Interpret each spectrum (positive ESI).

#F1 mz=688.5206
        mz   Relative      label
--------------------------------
    57.070         24    C4H9+
    71.086         25   C5H11+
    73.065         10   C4H9O+
    85.101         16   C6H13+
    87.044         11  C4H7O2+
    89.060        100  C4H9O2+
    90.064          4
    97.102          5   C7H13+
   107.071          4 C4H11O3+
   117.091          8 C6H13O2+
   133.086         48 C6H13O3+
   177.112         13 C8H17O4+
   257.251          4
   447.347          6
-> [M+NH4]+ of C34H70O12; a weak lead is CCCCCCCCCCCCOCCOCCOCCOCCOCCOCCOCCOCCOCCOCCOCCO or something close to it. Class: Organooxygen compounds. RT = 330 s.
Chance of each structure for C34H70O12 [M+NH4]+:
- CCCCCCCCCCCCOCCOCCOCCOCCOCCOCCOCCOCCOCCOCCOCCO: 56%
- something else: 44%

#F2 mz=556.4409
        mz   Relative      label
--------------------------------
    57.070         22    C4H9+
    59.050          5   C3H7O+
    71.086         24   C5H11+
    73.065          7   C4H9O+
    85.101         19   C6H13+
    87.044         15  C4H7O2+
    89.060        100  C4H9O2+
    90.063          4
    97.101          5   C7H13+
   117.091          7 C6H13O2+
   119.086         10   C9H11+
   133.086         47 C6H13O3+
   177.112         14 C8H17O4+
   257.247          5 C16H33O2+
   447.347          5
-> [M+NH4]+ of C28H58O9; probably Octaethylene glycol monododecyl ether, CCCCCCCCCCCCOCCOCCOCCOCCOCCOCCOCCOCCO or a near isomer. RT = 332 s.
Chance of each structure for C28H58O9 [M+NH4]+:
- Octaethylene glycol monododecyl ether, CCCCCCCCCCCCOCCOCCOCCOCCOCCOCCOCCOCCO: 73%
- something else: 27%

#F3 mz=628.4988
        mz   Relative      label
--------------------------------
    57.034         21   C3H5O+
    57.070         20    C4H9+
    59.050         65   C3H7O+
    71.086         25   C5H11+
    73.065         10   C4H9O+
    83.086          6   C6H11+
    85.101         17   C6H13+
    87.044         13  C4H7O2+
    89.060        100  C4H9O2+
    97.102          6   C7H13+
    99.081          6  C6H11O+
   115.077          5
   117.091         30 C6H13O2+
   131.034          8  C5H7O4+
   133.086         58 C6H13O3+
   157.122          9 C9H17O2+
   175.133          8 C9H19O3+
   177.112         19 C8H17O4+
   221.142          5
   415.260          4
   447.348         10
   448.361          4
-> C32H70NO10+; most likely C32H66O10 as [M+NH4]+. No structure assigned. RT = 346 s.
Chance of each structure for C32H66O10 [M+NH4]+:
- CCCCCCCCCCCCCCOCCOCCOCCOCCOCCOCCOCCOCCOCCO: 24%
- CCCCCCCCCCCCOCC(C)OCC(C)OCCOCCOCCOCCOCCOCCOCCO: 9%
- CCCCCCCCCCOCC(C)OCC(C)OCC(C)OCC(C)OCCOCCOCCOCCOCCO (in silico): 3%
- something else: 64%

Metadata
Organism or sample type: Mus musculus
Acquired on: Q-Exactive
Preparation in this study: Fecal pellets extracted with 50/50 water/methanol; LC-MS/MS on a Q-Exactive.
Run details: medium: high-fat diet; extract: 50/50 water/methanol; time: collection 5; cage: 2; treatment: intermittent hypoxia (IHH); genotype: LDLR knockout; dose: 8 weeks; material: feces; setting: In chamber; latitude and longitude as deposited: 32.84 N, 117.26 W
Dataset: Mouse Fecal Metabolites
Repository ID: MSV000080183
